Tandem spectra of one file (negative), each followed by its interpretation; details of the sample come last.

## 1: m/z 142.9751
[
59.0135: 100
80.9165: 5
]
Tentative composition C2H4ClO5-. This ion alone may not settle the call. The spectrum may be mixed. It comes off at 8.9 min. CE 35.

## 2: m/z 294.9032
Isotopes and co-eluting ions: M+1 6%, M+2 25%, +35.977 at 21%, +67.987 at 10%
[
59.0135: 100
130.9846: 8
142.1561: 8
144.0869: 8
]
Reads as salt cluster ion (C4H6O8ClK2-). This scan alone may not settle the call. It comes off at 9.0 min. CE 35.

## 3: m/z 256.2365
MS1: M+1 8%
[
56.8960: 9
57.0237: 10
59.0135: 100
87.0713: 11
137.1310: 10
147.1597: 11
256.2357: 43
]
Likely formula C16H32O2 ([M-H]-, ion C16H31O2-). The selected precursor is its M+1 isotope peak. It comes off at 9.0 min. CE 35.

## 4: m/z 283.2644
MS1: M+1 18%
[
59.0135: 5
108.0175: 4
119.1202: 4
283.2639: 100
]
Ion formula C18H35O2-; adduct and structure open. It comes off at 8.9 min. CE 35.

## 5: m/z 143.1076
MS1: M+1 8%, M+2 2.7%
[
59.0135: 100 [C2H3O2-]
80.9163: 5
143.1073: 32 [C8H15O2- (precursor)]
]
Likely formula C8H16O2 ([M-H]-, ion C8H15O2-). It comes off at 9.0 min. CE 35.
Possible structures for C8H16O2 [M-H]- (probability): 15% Hexyl acetate, CCCCCCOC(C)=O | 10% octanoate, CCCCCCCC(=O)O | 75% something else

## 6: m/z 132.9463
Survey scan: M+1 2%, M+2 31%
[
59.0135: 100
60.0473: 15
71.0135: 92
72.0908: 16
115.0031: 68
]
No confident match or formula. It comes off at 9.0 min. CE 35.

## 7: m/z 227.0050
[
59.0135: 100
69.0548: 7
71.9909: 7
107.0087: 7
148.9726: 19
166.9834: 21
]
Ranked ion formulas (unconfirmed): C8H8N2O2PS- (74% of fragment height). The spectrum may be mixed. It comes off at 9.0 min. CE 35.

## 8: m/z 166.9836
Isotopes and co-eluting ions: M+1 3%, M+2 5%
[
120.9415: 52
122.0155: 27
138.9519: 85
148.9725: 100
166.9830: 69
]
Likely inorganic or metal-containing ion. It comes off at 8.9 min. CE 35.

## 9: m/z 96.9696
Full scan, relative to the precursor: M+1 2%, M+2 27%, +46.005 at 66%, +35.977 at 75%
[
52.9612: 5
60.9928: 52 [CHO3-]
70.1020: 4
78.9587: 100 [CClO2-]
]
Likely formula CH3ClO3 ([M-H]-, ion CH2ClO3-). This scan alone may not settle the call. It comes off at 8.9 min. CE 35.
Possible structures (probability): 25% chloromethanetriol, OC(O)(O)Cl as [M-H]- | 5% Carbonic acid, O=C(O)O as [M+Cl]- | 70% something else

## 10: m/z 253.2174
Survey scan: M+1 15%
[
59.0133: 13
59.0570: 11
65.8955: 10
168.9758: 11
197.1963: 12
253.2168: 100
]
Tentative composition C16H29O2-. It comes off at 8.9 min. CE 35.

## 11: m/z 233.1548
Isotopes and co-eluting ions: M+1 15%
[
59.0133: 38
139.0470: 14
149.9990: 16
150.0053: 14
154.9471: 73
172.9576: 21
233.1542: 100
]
Ion formula C15H21O2-; adduct and structure open. This scan alone may not settle the call. It comes off at 8.9 min. CE 35.

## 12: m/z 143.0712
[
59.0135: 100 [C2H3O2-]
80.9163: 5
]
Likely formula C7H12O3 ([M-H]-, ion C7H11O3-). The spectrum may be mixed. It comes off at 9.0 min. CE 35.

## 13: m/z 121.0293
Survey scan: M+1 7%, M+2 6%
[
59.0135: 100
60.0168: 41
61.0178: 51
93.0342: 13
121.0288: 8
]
Likely formula C7H6O2 ([M-H]-, ion C7H5O2-). It comes off at 8.9 min. CE 35.

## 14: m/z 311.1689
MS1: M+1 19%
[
59.0134: 21 [C2H3O2-]
112.8646: 9
183.0115: 40 [C8H7O3S-]
209.1272: 10
255.8305: 10
311.1684: 100 [C17H27O3S- (precursor)]
]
Likely formula C17H28O3S ([M-H]-, ion C17H27O3S-). This scan alone may not settle the call. It comes off at 9.0 min. CE 35.
Possible structures for C17H28O3S [M-H]- (probability): 7% 4-undecan-3-ylbenzenesulfonic acid, CCCCCCCCC(CC)c1ccc(S(=O)(=O)O)cc1 | 5% 4-undecylbenzenesulfonic acid, CCCCCCCCCCCc1ccc(S(=O)(=O)O)cc1 | 4% C11-LAS, CCCCCCC(CCCC)c1ccc(S(=O)(=O)O)cc1 | 84% something else

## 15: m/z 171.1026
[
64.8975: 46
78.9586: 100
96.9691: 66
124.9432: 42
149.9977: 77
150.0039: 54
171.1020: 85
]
Tentative composition C9H15O3-. This scan alone may not settle the call. Some main peaks are unassigned, so the spectrum may be mixed. The spectrum may be mixed. It comes off at 9.0 min. CE 35.

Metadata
Organism: Vibrio cholerae
Acquired on: Thermo Fusion Orbitrap
Genotype: wild type
Strain: N16961 background
Material: bacterial cells
Method: hilic neg
Sample: sample source: Bacterial origin
Dataset: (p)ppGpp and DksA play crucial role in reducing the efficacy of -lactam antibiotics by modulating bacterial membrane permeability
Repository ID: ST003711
